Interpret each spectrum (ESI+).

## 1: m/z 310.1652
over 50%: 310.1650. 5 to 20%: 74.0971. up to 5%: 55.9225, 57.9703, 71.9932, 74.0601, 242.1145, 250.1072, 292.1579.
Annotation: Tentative composition C16H24NO5+. This ion alone may not settle the call. Retention time: 0.9 min.

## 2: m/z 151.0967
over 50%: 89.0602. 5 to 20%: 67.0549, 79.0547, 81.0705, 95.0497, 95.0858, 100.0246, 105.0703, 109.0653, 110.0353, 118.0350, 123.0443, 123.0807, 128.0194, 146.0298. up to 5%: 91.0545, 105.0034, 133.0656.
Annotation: [M+H]+ of C6H14O4; a weak lead is Triethylene glycol, OCCOCCOCCO or something close to it. Class: Organooxygen compounds. Retention time: 0.9 min.
Peak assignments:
  67.0549 C5H7+ loss of CH8O4
  79.0547 C6H7+ loss of H8O4
  89.0602 C4H9O2+ loss of C2H6O2
Structure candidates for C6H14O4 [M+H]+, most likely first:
  Triethylene glycol, OCCOCCOCCO: 45%
  none of these: 55%

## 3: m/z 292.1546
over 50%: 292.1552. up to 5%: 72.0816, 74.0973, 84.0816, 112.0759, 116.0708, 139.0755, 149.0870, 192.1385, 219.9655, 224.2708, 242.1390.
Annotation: The ion is C16H22NO4+. This scan alone may not settle the call. Retention time: 0.9 min.
Peak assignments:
  72.0816 C4H10N+
  74.0973 C4H12N+
  84.0816 C5H10N+
  112.0759 C6H10NO+
  116.0708 C5H10NO2+
  139.0755 C8H11O2+
  192.1385 C12H18NO+
  242.1390 C12H20NO4+ loss of C4H2
  292.1552 C16H22NO4+ (precursor)

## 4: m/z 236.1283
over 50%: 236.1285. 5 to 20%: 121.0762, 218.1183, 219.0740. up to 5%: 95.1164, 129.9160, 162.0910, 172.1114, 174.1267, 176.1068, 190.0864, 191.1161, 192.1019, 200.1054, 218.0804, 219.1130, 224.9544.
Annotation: The ion is C13H18NO3+. This scan alone may not settle the call. Retention time: 1.0 min.

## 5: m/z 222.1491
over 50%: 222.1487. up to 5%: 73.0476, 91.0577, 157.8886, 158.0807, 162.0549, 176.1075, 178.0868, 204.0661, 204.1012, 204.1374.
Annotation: The ion is C13H20NO2+. This scan alone may not settle the call. Retention time: 1.0 min.

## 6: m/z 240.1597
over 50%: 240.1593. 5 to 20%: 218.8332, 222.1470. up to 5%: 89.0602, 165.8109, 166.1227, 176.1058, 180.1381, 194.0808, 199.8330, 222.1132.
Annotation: The ion is C13H22NO3+. This scan alone may not settle the call. Retention time: 1.0 min.

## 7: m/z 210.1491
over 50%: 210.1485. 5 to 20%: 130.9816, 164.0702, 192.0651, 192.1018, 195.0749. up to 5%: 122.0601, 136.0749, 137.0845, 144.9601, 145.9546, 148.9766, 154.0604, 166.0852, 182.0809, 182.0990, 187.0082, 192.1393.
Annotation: The ion is C12H20NO2+. This scan alone may not settle the call. Retention time: 1.0 min.

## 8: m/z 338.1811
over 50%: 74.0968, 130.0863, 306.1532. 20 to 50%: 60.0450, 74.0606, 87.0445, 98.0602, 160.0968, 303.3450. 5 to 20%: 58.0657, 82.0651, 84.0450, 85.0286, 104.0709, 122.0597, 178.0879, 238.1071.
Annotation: Likely formula C14H27NO8 ([M+H]+, ion C14H28NO8+). Retention time: 1.0 min.
Peak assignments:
  58.0657 C3H8N+
  60.0450 C2H6NO+
  74.0606 C3H8NO+
  74.0968 C4H12N+
  82.0651 C5H8N+
  84.0450 C4H6NO+
  85.0286 C4H5O2+
  87.0445 C4H7O2+
  98.0602 C5H8NO+
  104.0709 C4H10NO2+
  122.0597 C7H8NO+
  130.0863 C6H12NO2+
  160.0968 C7H14NO3+
  238.1071 C12H16NO4+

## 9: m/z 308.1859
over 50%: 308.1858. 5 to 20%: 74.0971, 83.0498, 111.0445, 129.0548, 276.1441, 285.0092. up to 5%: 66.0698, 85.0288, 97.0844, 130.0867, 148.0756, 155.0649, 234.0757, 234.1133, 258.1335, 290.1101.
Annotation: The ion is C17H26NO4+. This scan alone may not settle the call. Retention time: 1.0 min.
Peak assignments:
  74.0971 C4H12N+
  83.0498 C5H7O+
  85.0288 C4H5O2+
  111.0445 C6H7O2+
  129.0548 C6H9O3+
  130.0867 C6H12NO2+
  148.0756 C9H10NO+
  234.1133 C13H16NO3+ loss of C4H10O
  308.1858 C17H26NO4+ (precursor)

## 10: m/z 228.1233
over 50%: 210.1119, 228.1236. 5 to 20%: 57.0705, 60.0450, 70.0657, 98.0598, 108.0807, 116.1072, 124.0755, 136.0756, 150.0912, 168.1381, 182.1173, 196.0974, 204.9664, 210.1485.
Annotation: The ion is C11H18NO4+. Retention time: 1.0 min.
Peak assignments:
  57.0705 C4H9+
  60.0450 C2H6NO+
  70.0657 C4H8N+
  98.0598 C5H8NO+
  108.0807 C7H10N+
  116.1072 C6H14NO+
  124.0755 C7H10NO+
  136.0756 C8H10NO+ loss of C3H8O3
  150.0912 C9H12NO+ loss of C2H6O3
  182.1173 C10H16NO2+ loss of CH2O2
  196.0974 C10H14NO3+ loss of CH4O
  228.1236 C11H18NO4+ (precursor)

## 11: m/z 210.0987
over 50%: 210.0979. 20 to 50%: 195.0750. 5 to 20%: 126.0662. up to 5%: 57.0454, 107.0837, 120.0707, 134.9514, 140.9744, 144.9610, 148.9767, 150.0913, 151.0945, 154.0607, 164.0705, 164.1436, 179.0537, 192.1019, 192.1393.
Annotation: Likely formula C8H11N5O2 ([M+H]+, ion C8H12N5O2+). This scan alone may not settle the call. Retention time: 1.1 min.
Peak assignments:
  57.0454 C2H5N2+
  126.0662 C5H8N3O+ loss of C3H4N2O
  154.0607 C6H8N3O2+ loss of C2H4N2
  164.0705 C7H8N4O+•
  195.0750 C7H9N5O2+•
  210.0979 C8H12N5O2+ (precursor)
Structure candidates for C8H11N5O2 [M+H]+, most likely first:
  8-Aminocaffeine, Cn1c(=O)c2c(nc(N)n2C)n(C)c1=O: 6%
  8-hydroxy-6-imino-1,3,9-trimethylpurin-2-one, Cn1c(=N)c2nc(O)n(C)c2n(C)c1=O: 4%
  2-amino-6-methoxy-7,9-dimethylpurin-8-one, COc1nc(N)nc2c1n(C)c(=O)n2C: 3%
  none of these: 87%

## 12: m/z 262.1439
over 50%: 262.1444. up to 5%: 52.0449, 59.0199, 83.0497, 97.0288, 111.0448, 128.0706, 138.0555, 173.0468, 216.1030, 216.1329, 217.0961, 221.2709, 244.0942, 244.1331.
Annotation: Likely formula C15H19NO3 ([M+H]+, ion C15H20NO3+). Retention time: 1.1 min.
Peak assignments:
  83.0497 C5H7O+
  97.0288 C5H5O2+
  111.0448 C6H7O2+
  128.0706 C6H10NO2+
  138.0555 C7H8NO2+
  173.0468 C10H7NO2+•
  216.1030 C13H14NO2+ loss of C2H6O
  244.1331 C15H18NO2+ loss of H2O
  262.1444 C15H20NO3+ (precursor)

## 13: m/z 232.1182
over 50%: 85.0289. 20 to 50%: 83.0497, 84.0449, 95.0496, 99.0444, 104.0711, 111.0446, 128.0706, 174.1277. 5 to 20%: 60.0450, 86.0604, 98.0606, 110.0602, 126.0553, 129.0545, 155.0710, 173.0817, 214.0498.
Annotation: Tentative composition C10H18NO5+. Retention time: 1.1 min.
Peak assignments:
  60.0450 C2H6NO+
  83.0497 C5H7O+
  84.0449 C4H6NO+
  85.0289 C4H5O2+
  86.0604 C4H8NO+
  95.0496 C6H7O+
  98.0606 C5H8NO+
  99.0444 C5H7O2+
  104.0711 C4H10NO2+
  110.0602 C6H8NO+
  111.0446 C6H7O2+
  126.0553 C6H8NO2+
  128.0706 C6H10NO2+
  129.0545 C6H9O3+
  155.0710 C8H11O3+ loss of C2H7NO2
  173.0817 C8H13O4+ loss of C2H5NO

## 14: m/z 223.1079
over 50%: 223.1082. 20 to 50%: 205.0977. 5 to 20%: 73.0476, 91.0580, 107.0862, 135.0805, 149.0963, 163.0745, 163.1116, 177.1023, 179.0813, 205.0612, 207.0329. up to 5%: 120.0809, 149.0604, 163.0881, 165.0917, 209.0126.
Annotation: Likely formula C11H14N2O3 ([M+H]+, ion C11H15N2O3+). Retention time: 1.1 min.
Peak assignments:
  107.0862 C8H11+
  120.0809 C8H10N+
  135.0805 C9H11O+ loss of C2H4N2O2
  149.0604 C9H9O2+ loss of C2H6N2O
  149.0963 C10H13O+ loss of CH2N2O2
  165.0917 C10H13O2+ loss of CH2N2O
  177.1023 C10H13N2O+ loss of CH2O2
  179.0813 C9H11N2O2+ loss of C2H4O
  205.0977 C11H13N2O2+ loss of H2O
  223.1082 C11H15N2O3+ (precursor)

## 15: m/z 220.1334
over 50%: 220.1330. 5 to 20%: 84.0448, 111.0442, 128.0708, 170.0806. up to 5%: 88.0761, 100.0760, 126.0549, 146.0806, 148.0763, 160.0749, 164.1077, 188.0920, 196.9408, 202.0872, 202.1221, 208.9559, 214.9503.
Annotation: Likely formula C13H17NO2 ([M+H]+, ion C13H18NO2+). Retention time: 1.1 min.
Peak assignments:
  84.0448 C4H6NO+
  88.0761 C4H10NO+
  100.0760 C5H10NO+
  111.0442 C6H7O2+
  126.0549 C6H8NO2+ loss of C7H10
  128.0708 C6H10NO2+ loss of C7H8
  148.0763 C9H10NO+ loss of C4H8O
  164.1077 C10H14NO+ loss of C3H4O
  220.1330 C13H18NO2+ (precursor)

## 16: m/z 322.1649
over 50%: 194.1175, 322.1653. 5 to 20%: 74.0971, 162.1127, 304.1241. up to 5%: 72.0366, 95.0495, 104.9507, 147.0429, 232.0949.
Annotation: Tentative composition C17H24NO5+. Retention time: 1.1 min.
Peak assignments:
  74.0971 C4H12N+
  95.0495 C6H7O+
  162.1127 C7H16NO3+
  194.1175 C11H16NO2+
  322.1653 C17H24NO5+ (precursor)

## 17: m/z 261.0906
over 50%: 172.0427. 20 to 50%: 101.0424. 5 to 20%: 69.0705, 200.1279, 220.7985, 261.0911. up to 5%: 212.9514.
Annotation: Likely formula C10H16N2O4S ([M+H]+, ion C10H17N2O4S+). Class: Carboxylic acids and derivatives. Retention time: 1.1 min.
Peak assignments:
  69.0705 C5H9+
  101.0424 C5H9S+
  172.0427 C7H10NO2S+ loss of C3H7NO2
  261.0911 C10H17N2O4S+ (precursor)

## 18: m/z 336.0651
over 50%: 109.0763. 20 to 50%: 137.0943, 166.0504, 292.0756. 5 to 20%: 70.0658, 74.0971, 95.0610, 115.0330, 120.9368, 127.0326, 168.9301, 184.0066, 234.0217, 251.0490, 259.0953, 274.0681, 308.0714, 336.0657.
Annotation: Tentative composition C14H14N3O5S+. Retention time: 1.2 min.
Peak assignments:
  70.0658 C4H8N+
  95.0610 C5H7N2+
  109.0763 C6H9N2+
  115.0330 C4H7N2S+
  127.0326 C5H7N2S+
  166.0504 C8H8NO3+
  184.0066 C7H6NO3S+
  234.0217 C11H8NO3S+
  251.0490 C11H11N2O3S+ loss of C3H3NO2
  292.0756 C13H14N3O3S+ loss of CO2
  308.0714 C13H14N3O4S+ loss of CO
  336.0657 C14H14N3O5S+ (precursor)

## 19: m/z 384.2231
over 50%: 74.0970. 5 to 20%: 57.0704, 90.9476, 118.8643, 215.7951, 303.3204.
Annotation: Tentative composition C16H34NO9+. This ion alone may not settle the call. Retention time: 1.2 min.
Peak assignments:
  57.0704 C4H9+
  74.0970 C4H12N+

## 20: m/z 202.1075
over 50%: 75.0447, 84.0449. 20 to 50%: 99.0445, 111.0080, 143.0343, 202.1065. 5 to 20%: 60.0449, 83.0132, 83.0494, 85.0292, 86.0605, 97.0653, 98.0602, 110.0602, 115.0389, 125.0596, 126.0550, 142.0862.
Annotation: The ion is C9H16NO4+. This scan alone may not settle the call. Retention time: 1.2 min.
Peak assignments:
  60.0449 C2H6NO+
  75.0447 C3H7O2+
  83.0132 C4H3O2+
  83.0494 C5H7O+
  84.0449 C4H6NO+
  85.0292 C4H5O2+
  86.0605 C4H8NO+
  97.0653 C6H9O+
  98.0602 C5H8NO+
  99.0445 C5H7O2+
  110.0602 C6H8NO+ loss of C3H8O3
  111.0080 C5H3O3+ loss of C4H13NO
  115.0389 C5H7O3+ loss of C4H9NO
  125.0596 C7H9O2+ loss of C2H7NO2
  126.0550 C6H8NO2+ loss of C3H8O2
  142.0862 C7H12NO2+ loss of C2H4O2
  143.0343 C6H7O4+ loss of C3H9N
  202.1065 C9H16NO4+ (precursor)

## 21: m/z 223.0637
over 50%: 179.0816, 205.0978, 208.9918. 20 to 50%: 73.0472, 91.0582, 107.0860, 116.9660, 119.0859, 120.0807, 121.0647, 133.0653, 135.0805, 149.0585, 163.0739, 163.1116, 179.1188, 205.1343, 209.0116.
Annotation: Small ions: 135.0805 C9H11O+, 121.0647 C8H9O+, 120.0807 C8H10N+, 119.0859 C9H11+, 107.0860 C8H11+. Often a marker: 120.0807 (phenylalanine immonium); isomers are possible. No confident formula. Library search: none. Retention time: 1.2 min.

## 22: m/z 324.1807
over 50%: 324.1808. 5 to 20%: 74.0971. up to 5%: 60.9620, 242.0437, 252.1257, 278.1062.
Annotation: Tentative composition C17H26NO5+. This scan alone may not settle the call. Retention time: 1.2 min.

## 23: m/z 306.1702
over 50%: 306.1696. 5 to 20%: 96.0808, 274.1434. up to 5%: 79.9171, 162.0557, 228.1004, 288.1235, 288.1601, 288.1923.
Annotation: Likely formula C17H23NO4 ([M+H]+, ion C17H24NO4+). Retention time: 1.2 min.

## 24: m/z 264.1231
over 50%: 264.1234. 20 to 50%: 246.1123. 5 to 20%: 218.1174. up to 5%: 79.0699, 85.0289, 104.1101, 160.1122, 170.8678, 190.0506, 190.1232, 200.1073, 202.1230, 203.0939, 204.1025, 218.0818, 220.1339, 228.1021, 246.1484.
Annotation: Likely formula C14H17NO4 ([M+H]+, ion C14H18NO4+). Retention time: 1.3 min.
Peak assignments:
  85.0289 C4H5O2+
  160.1122 C11H14N+
  190.0506 C10H8NO3+ loss of C4H10O
  190.1232 C12H16NO+ loss of C2H2O3
  200.1073 C13H14NO+ loss of CH2O2 + H2O
  202.1230 C13H16NO+ loss of CH2O3
  203.0939 C12H13NO2+•
  204.1025 C12H14NO2+ loss of C2H4O2
  218.0818 C12H12NO3+ loss of C2H6O
  218.1174 C13H16NO2+ loss of CH2O2
  220.1339 C13H18NO2+ loss of CO2
  228.1021 C14H14NO2+ loss of 2 H2O
  246.1123 C14H16NO3+ loss of H2O
  264.1234 C14H18NO4+ (precursor)

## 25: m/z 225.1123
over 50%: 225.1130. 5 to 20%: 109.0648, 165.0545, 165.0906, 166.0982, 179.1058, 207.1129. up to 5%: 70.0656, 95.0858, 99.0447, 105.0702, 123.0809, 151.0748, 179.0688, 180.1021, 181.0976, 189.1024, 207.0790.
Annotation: Mass differences fit C2H4O2 to 165.0906. Small ions: 166.0982 C8H12N3O+, 123.0809 C8H11O+, 109.0648 C7H9O+, 105.0702 C8H9+, 99.0447 C5H7O2+, 95.0858 C7H11+, 70.0656 C4H8N+. Often a marker: 70.0656 (proline immonium); isomers are possible. No confident formula. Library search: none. Retention time: 1.3 min.

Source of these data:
Source given for the study: environmental samples
Mass spectrometer: Q Exactive HF
Preparation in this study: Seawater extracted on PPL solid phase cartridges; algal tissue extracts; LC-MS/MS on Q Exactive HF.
Water position: Benthos
Material: seawater dissolved organic matter
Extract: PPL solid phase extraction
Setting: kelp forest site 2
Study: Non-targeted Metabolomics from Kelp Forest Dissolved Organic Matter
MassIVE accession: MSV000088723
